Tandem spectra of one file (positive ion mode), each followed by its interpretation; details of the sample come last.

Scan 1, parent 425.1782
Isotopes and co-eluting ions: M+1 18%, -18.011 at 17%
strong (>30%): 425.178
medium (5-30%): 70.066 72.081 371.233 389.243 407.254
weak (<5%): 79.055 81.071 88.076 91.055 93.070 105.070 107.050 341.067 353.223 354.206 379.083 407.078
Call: By mass alone: 107.050 C7H7O+, 88.076 C4H10NO+, 81.071 C6H9+, 72.081 C4H10N+, 70.066 C4H8N+. No confident formula. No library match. Retention 316 s. Energy setting: 40.

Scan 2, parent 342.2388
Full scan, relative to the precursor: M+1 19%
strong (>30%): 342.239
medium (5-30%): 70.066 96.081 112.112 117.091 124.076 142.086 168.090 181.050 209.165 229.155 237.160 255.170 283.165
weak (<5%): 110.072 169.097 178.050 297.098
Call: Precursor loses C3H9N to 283.165. Tentative composition C17H32N3O4+. Estimated probability 0.77. Retention 316 s. Energy setting: 40.

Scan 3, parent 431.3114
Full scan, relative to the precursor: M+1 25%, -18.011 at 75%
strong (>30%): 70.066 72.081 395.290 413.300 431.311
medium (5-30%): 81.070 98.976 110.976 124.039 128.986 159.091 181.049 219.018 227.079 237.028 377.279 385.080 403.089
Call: Tentative composition C22H43N2O6+. This spectrum alone may not be enough to confirm it. Estimated probability 0.59. Retention 316 s. Energy setting: 40.
Ranked candidates for C22H42N2O6 [M+H]+: N-3-hydroxy-13-methyl-hexadecanoyl glycyl-serine, CC(C)CCCCCCCCCCCC(O)CC(=O)NCC(=O)NC(CO)C(=O)O (0.18); none of these (0.82)

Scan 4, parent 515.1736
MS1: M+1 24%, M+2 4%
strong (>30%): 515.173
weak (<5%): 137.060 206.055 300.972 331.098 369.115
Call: Tentative composition C21H32NaO13+. Estimated probability 0.82. Retention 316 s. Energy setting: 40.
Ranked candidates for C21H32O13 [M+Na]+: COc1cc(OC2OC(COC3OC(C)C(O)C(O)C3O)C(O)C(O)C2O)cc(OC)c1OC (0.05); COc1cc(OC2OC(CO)C(O)C(O)C2OC2OC(C)C(O)C(O)C2O)cc(OC)c1OC (0.05); COc1cc(COC2OC(C)C(O)C(O)C2O)cc(OC)c1OC1OC(CO)C(O)C(O)C1O (0.05); none of these (0.85)

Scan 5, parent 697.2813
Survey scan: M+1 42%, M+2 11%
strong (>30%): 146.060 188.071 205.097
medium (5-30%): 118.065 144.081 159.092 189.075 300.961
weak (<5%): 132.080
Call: By mass alone: 159.092 C10H11N2+, 144.081 C10H10N+, 118.065 C8H8N+. No confident formula. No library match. Retention 316 s. Energy setting: 40.

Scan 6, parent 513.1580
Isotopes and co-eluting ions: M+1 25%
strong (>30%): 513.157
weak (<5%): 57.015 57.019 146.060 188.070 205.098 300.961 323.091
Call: Tentative composition C21H30NaO13+. This ion alone may not settle the call. Retention 316 s. Energy setting: 40.

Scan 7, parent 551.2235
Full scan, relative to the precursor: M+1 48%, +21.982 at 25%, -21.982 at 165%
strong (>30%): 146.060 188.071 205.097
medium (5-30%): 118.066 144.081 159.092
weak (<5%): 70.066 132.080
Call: By mass alone: 159.092 C10H11N2+, 146.060 C9H8NO+, 144.081 C10H10N+, 118.066 C8H8N+. No confident formula. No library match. Retention 316 s. Energy setting: 40.

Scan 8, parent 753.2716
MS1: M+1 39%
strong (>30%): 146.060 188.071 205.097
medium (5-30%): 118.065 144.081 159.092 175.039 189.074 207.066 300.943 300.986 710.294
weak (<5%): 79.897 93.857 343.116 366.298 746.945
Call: By mass alone: 159.092 C10H11N2+, 144.081 C10H10N+, 118.065 C8H8N+. Candidate ion formulas, none certain: C34H45N2O17+, score 0.70. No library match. Retention 316 s. Energy setting: 40.

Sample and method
Organism: Triticum aestivum
MS platform: Thermo Q Exactive HF-X Orbitrap
Strain: Zhoumai 22
Method: positive polarity, C18
Material: grain
Extract: 80% methanol
This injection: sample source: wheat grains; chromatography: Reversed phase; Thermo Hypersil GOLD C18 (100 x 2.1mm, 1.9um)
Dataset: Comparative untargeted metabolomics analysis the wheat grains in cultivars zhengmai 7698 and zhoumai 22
